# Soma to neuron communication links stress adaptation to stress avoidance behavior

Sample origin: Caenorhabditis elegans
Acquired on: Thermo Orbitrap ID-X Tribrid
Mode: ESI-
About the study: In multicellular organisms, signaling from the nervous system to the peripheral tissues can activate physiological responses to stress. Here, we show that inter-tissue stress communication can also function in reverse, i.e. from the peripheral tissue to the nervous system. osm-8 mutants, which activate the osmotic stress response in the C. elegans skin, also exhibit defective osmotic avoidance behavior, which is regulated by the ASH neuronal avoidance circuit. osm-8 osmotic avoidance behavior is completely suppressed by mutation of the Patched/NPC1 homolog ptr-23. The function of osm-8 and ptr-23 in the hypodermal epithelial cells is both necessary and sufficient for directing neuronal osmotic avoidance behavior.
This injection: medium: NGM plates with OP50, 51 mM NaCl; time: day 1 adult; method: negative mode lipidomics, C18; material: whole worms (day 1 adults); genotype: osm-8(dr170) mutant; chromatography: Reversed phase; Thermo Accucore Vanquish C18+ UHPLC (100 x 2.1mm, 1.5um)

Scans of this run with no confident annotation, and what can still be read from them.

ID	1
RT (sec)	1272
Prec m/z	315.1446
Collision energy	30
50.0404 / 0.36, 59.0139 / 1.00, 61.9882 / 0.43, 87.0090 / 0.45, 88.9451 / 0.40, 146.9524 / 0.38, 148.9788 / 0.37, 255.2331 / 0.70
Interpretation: The ion is C15H23O7-. This ion alone may not settle the call. Some main peaks are unassigned, so the spectrum may be mixed. The spectrum may be mixed.

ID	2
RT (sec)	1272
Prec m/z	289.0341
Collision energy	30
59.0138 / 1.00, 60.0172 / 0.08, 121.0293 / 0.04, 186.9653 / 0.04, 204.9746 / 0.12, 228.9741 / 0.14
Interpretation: Ranked ion formulas (unconfirmed): C9H10ClN4O5- 0.39. The spectrum may be mixed.

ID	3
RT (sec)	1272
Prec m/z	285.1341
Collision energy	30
59.0138 / 1.00 C2H3O2-, 93.8991 / 0.15, 96.8773 / 0.14, 121.0294 / 0.33 C7H5O2- (C7H16O4 lost), 128.1119 / 0.14, 225.9814 / 0.16
Interpretation: Tentative composition C14H21O6-. Confidence 0.78. The spectrum may be mixed.

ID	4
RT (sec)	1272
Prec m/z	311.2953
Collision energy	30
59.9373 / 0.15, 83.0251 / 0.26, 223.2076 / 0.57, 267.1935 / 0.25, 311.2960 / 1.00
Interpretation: Likely formula C20H40O2 ([M-H]-, ion C20H39O2-). The spectrum may be mixed.

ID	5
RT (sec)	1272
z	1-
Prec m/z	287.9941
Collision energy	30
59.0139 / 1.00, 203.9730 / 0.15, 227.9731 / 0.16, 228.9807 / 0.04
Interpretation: Mass differences fit C2H4O2 to 227.9731. Ranked ion formulas (unconfirmed): C8H8N3O5P2- 0.66. The first would be C8H9N3O5P2 as [M-H]-. Under C8H8N3O5P2-: peaks explained: 227.9731 C6H4N3O3P2-, 203.9730 C4H4N3O3P2-, 59.0139 C2H3O2-.

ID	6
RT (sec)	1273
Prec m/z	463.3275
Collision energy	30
59.0140 / 0.92 C2H3O2-, 184.9788 / 0.21, 283.2647 / 1.00 C18H35O2- (C6H12O6 lost), 366.0733 / 0.25, 403.3057 / 0.35 C22H43O6- (C2H4O2 lost)
Interpretation: Tentative composition C24H47O8-. A better scan would help confirm this. Confidence 0.77.

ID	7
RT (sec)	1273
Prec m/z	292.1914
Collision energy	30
59.0141 / 0.55 C2H3O2-, 61.9883 / 1.00, 70.9375 / 0.19, 193.1604 / 0.96 C13H21O- (C4H5NO2 lost), 248.2031 / 0.76, 249.1872 / 0.50
Interpretation: The ion is C17H26NO3-. A better scan would help confirm this. Confidence 0.91.

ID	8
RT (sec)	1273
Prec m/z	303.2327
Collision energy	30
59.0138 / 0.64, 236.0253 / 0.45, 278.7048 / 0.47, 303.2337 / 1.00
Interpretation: Tentative composition C20H31O2-. A better scan would help confirm this. The spectrum may be mixed.

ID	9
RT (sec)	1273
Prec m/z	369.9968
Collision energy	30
59.0138 / 1.00 C2H3O2-, 60.8893 / 0.28, 61.9887 / 0.27, 141.0171 / 0.42, 222.2064 / 0.22, 333.0037 / 0.25
Interpretation: Tentative composition C13H6F6NO3S-. A better scan would help confirm this. Confidence 0.88. The spectrum may be mixed.

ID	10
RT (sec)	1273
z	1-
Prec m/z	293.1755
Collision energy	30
59.0138 / 0.05 C2H3O2-, 61.9882 / 0.08, 192.1153 / 0.12 C12H16O2-•, 193.1597 / 1.00 C13H21O- (C4H4O3 lost), 221.1547 / 0.06 C14H21O2- (C3H4O2 lost), 236.1046 / 0.08, 249.1850 / 0.53 C16H25O2- (CO2 lost), 293.1760 / 0.50 C17H25O4- precursor
Interpretation: Likely formula C17H26O4 ([M-H]-, ion C17H25O4-). Confidence 0.83.

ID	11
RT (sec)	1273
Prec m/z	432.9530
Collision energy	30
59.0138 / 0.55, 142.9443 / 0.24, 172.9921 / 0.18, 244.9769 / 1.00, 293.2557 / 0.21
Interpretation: Likely inorganic or metal-containing ion. A better scan would help confirm this. Confidence 0.78. The spectrum may be mixed.

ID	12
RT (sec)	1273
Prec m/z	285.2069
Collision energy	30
53.0133 / 0.09, 59.0138 / 1.00 C2H3O2-, 95.0229 / 0.10, 121.0295 / 0.20 C7H5O2- (C9H24O2 lost), 201.9781 / 0.15, 221.9014 / 0.11, 225.9795 / 0.11, 285.2087 / 0.18 C16H29O4- precursor
Interpretation: The ion is C16H29O4-. A better scan would help confirm this. Confidence 0.95. The spectrum may be mixed.

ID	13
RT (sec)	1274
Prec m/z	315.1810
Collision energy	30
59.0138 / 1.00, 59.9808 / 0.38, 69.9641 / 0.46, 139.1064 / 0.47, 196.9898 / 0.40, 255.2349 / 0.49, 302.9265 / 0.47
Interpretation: Tentative composition C16H27O6-. Some main peaks are unassigned, so the spectrum may be mixed. The spectrum may be mixed.

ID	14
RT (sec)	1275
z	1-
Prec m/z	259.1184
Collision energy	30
87.0088 / 0.19 C3H3O3- (C9H16O3 lost), 121.0293 / 1.00 C7H5O2- (C5H14O4 lost), 254.2481 / 0.11, 259.1195 / 0.50 C12H19O6- precursor
Interpretation: Tentative composition C12H19O6-. Confidence 0.57.

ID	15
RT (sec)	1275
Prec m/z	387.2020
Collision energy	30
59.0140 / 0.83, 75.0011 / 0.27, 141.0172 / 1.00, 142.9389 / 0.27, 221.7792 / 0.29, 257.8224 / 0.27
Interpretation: Tentative composition C19H31O8-. A better scan would help confirm this. Some main peaks are unassigned, so the spectrum may be mixed. The spectrum may be mixed.

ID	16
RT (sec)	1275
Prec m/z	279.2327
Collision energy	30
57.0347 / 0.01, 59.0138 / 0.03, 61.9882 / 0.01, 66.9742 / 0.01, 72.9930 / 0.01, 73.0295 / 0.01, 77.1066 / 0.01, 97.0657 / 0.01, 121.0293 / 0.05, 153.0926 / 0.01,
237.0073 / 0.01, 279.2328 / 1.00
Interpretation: The ion is C18H31O2-.

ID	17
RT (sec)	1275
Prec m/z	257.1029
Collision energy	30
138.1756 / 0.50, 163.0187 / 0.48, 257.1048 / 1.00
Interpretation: The ion is C12H17O6-. A better scan would help confirm this. The spectrum may be mixed.

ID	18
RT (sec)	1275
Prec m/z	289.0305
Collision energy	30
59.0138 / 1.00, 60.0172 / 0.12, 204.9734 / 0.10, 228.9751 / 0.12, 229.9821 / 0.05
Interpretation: No confident match or formula. The spectrum may be mixed.

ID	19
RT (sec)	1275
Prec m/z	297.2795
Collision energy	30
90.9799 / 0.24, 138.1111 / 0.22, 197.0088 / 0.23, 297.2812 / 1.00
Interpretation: Tentative composition C19H37O2-. The spectrum may be mixed.
